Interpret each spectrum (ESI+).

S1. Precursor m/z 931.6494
466.329 100
467.330 30
312.325 13 C20H42NO+
468.341 8
449.373 8
180.001 4
449.324 4
467.380 4
449.225 4
448.321 4
Result: The ion is C46H97N2O12P2+. A better scan would help confirm this. It comes off at 453 s.

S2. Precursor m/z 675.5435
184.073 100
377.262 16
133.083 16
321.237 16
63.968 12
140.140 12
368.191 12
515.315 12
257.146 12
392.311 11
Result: Likely the lipid SM 32:1;O2 (C37H75N2O6P, [M+H]+). It comes off at 490 s.

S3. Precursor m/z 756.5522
184.073 100 C5H15NO4P+
146.981 18
756.552 13 C42H79NO8P+ (precursor)
185.075 10
551.504 7 C35H67O4+
697.475 7 C39H70O8P+ loss of C3H9N
86.094 6
124.996 5
424.229 4
574.490 4
Result: Likely the lipid PC 34:3 (C42H78NO8P, [M+H]+). It comes off at 497 s.

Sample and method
Organism or sample type: Homo sapiens
Acquired on: maXis
Study design: Sputum samples were collected from a single non-cystic fibrosis patient at several time points. The design is a longitudinal series with three injections per time point, plus blanks.
Time: day -80
Material: sputum
Clinical group: non-cystic fibrosis
Method: maXis
Project: Rapid Response non-CF1
Accession: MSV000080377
